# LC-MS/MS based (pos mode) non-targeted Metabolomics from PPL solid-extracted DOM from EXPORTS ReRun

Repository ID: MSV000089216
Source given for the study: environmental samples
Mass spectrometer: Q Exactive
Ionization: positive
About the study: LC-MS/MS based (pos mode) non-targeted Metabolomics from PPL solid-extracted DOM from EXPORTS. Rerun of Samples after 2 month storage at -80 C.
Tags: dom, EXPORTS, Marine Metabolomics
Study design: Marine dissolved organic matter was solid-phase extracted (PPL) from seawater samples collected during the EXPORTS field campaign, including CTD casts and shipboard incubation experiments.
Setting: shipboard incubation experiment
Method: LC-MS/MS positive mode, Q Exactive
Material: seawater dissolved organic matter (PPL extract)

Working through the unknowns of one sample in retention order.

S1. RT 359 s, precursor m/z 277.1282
105.0186,83 [C3H5O4+] 115.0388,75 [C5H7O3+] 129.0183,135 [C5H5O4+] 133.0496,235 [C5H9O4+] 139.0024,57 157.0496,999 [C7H9O4+] 157.1004,33 171.1171,54 213.1280,39 217.1226,39 231.1376,57
Which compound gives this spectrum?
[M+H]+ of C12H20O7; best candidate, uncertain: Triethyl citrate, CCOC(=O)CC(O)(CC(=O)OCC)C(=O)OCC.
Structure candidates for C12H20O7 [M+H]+, most likely first: 62% Triethyl citrate, CCOC(=O)CC(O)(CC(=O)OCC)C(=O)OCC; 38% not listed

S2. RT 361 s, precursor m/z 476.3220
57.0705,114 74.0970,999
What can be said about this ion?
Candidate ion formulas, none certain: C24H46NO8+, score 0.60. If C24H46NO8+: peaks explained: 74.0970 C4H12N+, 57.0705 C4H9+. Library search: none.

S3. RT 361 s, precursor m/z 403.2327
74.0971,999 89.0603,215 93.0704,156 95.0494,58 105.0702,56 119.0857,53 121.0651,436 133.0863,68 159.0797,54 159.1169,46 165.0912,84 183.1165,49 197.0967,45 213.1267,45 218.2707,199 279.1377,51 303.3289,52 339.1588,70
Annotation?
Tentative composition C20H35O8+. Much of the strong signal is not assigned to this ion.

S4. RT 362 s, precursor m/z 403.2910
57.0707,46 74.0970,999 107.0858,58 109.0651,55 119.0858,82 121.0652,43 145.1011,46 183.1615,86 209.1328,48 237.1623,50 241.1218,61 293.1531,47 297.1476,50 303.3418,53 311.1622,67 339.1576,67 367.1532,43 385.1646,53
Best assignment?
Low-mass fragments fit 119.0858 C9H11+, 109.0651 C7H9O+, 107.0858 C8H11+, 74.0970 C4H12N+. Candidate ion formulas, none certain: C19H39N4O5+, score 0.16. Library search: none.

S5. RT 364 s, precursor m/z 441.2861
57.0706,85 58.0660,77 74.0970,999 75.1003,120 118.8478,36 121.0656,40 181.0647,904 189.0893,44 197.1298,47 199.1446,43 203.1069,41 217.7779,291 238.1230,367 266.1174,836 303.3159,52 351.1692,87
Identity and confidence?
Candidate ion formulas, none certain: C25H37N4O3+, score 0.59. The first would be C25H36N4O3 as [M+H]+. If C25H37N4O3+: assigned ions: 266.1174 C17H16NO2+, 238.1230 C16H16NO+, 203.1069 C13H15O2+, 199.1446 C10H19N2O2+, 197.1298 C10H17N2O2+, 181.0647 C13H9O+, 74.0970 C4H12N+, 58.0660 C3H8N+, 57.0706 C4H9+. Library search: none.

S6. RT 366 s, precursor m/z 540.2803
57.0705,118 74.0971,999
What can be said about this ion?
Low-mass fragments fit 74.0971 C4H12N+, 57.0705 C4H9+. Candidate ion formulas, none certain: C27H42NO10+, score 0.68. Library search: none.

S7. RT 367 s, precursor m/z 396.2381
57.0705,106 [C4H9+] 74.0970,999 [C4H12N+] 218.2279,156 315.1595,40
What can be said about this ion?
Tentative composition C21H34NO6+. This ion alone may not settle the call.

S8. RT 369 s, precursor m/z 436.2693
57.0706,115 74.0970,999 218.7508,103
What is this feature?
Low-mass fragments fit 74.0970 C4H12N+, 57.0706 C4H9+. Candidate ion formulas, none certain: C24H38NO6+, score 0.74. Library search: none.

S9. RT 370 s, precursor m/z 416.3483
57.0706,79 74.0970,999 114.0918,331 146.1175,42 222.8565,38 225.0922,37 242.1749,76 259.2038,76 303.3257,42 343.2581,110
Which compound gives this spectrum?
Candidate ion formulas, none certain: C22H46N3O4+, score 0.63. The first would be C22H45N3O4 as [M+H]+. If C22H46N3O4+: fragment formulas: 242.1749 C13H24NO3+, 146.1175 C7H16NO2+, 114.0918 C6H12NO+, 74.0970 C4H12N+, 57.0706 C4H9+. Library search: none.

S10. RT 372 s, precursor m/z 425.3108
57.0341,52 [C3H5O+] 57.0705,32 59.0498,999 [C3H7O+] 74.0970,210 75.1002,38 117.0912,128 [C6H13O2+]
Best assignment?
[M+H]+ of C21H44O8; a weak lead is CC(O)COCC(C)OCC(C)OCC(C)OCC(C)OCC(C)OCC(C)O or something close to it.
Structure candidates for C21H44O8 [M+H]+, most likely first: 30% PPG (7), CC(O)COC(C)COC(C)COC(C)COC(C)COC(C)COC(C)CO; 4% CC(O)COCC(C)OCC(C)OCC(C)OCC(C)OCC(C)OCC(C)O; 66% not listed

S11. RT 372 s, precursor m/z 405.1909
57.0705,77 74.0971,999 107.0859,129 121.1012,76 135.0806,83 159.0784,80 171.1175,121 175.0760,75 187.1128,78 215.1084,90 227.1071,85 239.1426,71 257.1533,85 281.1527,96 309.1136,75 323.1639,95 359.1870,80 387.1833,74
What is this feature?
Tentative composition C22H29O7+. Much of the strong signal is not assigned to this ion.

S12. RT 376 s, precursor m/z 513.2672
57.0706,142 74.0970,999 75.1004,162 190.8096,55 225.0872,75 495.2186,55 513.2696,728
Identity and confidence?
The ion is C24H42NaO10+. This ion alone may not settle the call. Much of the strong signal is not assigned to this ion.

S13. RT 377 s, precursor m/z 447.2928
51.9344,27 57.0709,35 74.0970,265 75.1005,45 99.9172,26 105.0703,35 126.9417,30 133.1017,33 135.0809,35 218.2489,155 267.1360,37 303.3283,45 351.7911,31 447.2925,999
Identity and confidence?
The ion is C21H44NaO8+. This ion alone may not settle the call.

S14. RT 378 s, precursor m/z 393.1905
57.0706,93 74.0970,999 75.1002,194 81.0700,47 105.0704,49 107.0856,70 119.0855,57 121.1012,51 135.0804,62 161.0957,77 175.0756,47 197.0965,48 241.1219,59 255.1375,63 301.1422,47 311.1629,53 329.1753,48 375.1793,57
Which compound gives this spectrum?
Tentative composition C21H29O7+. Much of the strong signal is not assigned to this ion.

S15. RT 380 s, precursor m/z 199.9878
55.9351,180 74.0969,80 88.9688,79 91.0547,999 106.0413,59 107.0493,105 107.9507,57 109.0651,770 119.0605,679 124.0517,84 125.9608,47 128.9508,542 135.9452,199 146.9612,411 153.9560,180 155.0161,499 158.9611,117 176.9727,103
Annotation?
Reads as iron adduct ion (FeC6H7N3Na+).

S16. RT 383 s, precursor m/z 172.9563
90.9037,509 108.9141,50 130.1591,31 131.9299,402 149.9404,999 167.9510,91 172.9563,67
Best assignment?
Likely inorganic or metal-containing ion.

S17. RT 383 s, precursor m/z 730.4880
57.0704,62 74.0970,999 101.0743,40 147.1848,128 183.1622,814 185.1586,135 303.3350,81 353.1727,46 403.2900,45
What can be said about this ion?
Low-mass fragments fit 74.0970 C4H12N+, 57.0704 C4H9+. No formula scored well. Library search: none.

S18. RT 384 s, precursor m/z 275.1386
93.0703,169 [C7H9+] 108.0812,311 [C7H10N+] 109.0651,82 [C7H9O+] 136.0757,999 [C8H10NO+] 152.0705,492 [C8H10NO2+] 157.1013,89 [C12H13+] 159.1167,108 [C12H15+] 173.1329,104 [C13H17+] 183.1179,117 [C14H15+] 187.1115,162 [C13H15O+] 201.1272,89 [C14H17O+] 215.1069,107 [C14H15O2+] 222.1480,140 229.1220,123 229.1581,94 257.1165,92 258.1131,82 [C15H16NO3+] 275.1383,599 [precursor]
What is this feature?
C15H19N2O3+; most likely C15H18N2O3 as [M+H]+. No structure assigned.

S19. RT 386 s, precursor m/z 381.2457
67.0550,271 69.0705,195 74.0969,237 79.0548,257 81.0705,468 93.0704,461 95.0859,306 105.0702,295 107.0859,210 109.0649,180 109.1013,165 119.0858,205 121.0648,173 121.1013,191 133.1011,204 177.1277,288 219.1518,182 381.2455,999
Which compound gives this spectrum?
Low-mass fragments fit 133.1011 C10H13+, 121.1013 C9H13+, 121.0648 C8H9O+, 119.0858 C9H11+, 109.1013 C8H13+, 109.0649 C7H9O+, 107.0859 C8H11+, 105.0702 C8H9+, 95.0859 C7H11+, 93.0704 C7H9+, 81.0705 C6H9+, 79.0548 C6H7+, 74.0969 C4H12N+, 69.0705 C5H9+. No formula scored well. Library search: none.

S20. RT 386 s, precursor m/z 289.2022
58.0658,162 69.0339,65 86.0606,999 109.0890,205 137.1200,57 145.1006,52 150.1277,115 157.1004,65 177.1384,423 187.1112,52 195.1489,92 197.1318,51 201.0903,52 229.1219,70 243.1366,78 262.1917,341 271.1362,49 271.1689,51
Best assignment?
Neutral losses: HCN to 262.1917. Low-mass fragments fit 150.1277 C10H16N+, 86.0606 C4H8NO+, 69.0339 C4H5O+, 58.0658 C3H8N+. No formula scored well. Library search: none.

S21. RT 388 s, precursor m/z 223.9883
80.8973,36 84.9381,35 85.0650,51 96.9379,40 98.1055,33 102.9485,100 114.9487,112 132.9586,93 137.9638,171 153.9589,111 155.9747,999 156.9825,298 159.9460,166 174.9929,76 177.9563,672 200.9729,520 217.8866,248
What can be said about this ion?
Likely inorganic or metal-containing ion.

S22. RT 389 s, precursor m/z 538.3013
57.0707,107 [C4H9+] 74.0970,999 [C4H12N+]
What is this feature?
Tentative composition C28H44NO9+.
Structure candidates for C28H43NO9 [M+H]+, most likely first: 11% CCCCOC(=O)OC(Cc1ccc(OC(=O)CC(C)C)c(OC(=O)CC(C)C)c1)(NC(C)CC)C(=O)O; 4% CCCCOC(=O)OC(Cc1ccc(OC(=O)C(C)(C)C)c(OC(=O)C(C)(C)C)c1)(NC(C)CC)C(=O)O; 3% CCCCOC(=O)OC(Cc1ccc(OC(=O)C(C)CC)c(OC(=O)C(C)CC)c1)(NC(C)CC)C(=O)O; 82% not listed

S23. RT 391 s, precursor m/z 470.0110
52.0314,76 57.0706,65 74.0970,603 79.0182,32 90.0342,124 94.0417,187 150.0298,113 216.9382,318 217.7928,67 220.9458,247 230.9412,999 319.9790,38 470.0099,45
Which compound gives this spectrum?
Low-mass fragments fit 150.0298 C6H4N3O2+, 90.0342 C6H4N+, 74.0970 C4H12N+. No formula scored well. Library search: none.

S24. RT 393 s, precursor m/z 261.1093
81.0705,64 [C6H9+] 119.0856,79 [C9H11+] 121.1013,77 [C9H13+] 145.1012,119 [C11H13+] 147.1168,64 [C11H15+] 159.1169,128 [C12H15+] 173.0963,110 [C12H13O+] 173.1313,82 187.1118,94 [C13H15O+] 187.1474,63 197.1318,80 201.0906,83 [C13H13O2+] 201.1276,138 215.1061,99 215.1438,125 243.1005,97 [C13H16NaO3+] 243.1390,80 261.1101,999 [precursor]
What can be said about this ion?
C13H18NaO4+; most likely C13H18O4 as [M+Na]+. No structure assigned. A better scan would help confirm this.

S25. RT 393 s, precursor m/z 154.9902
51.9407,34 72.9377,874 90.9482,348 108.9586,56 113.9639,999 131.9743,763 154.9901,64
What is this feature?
Likely inorganic or metal-containing ion.
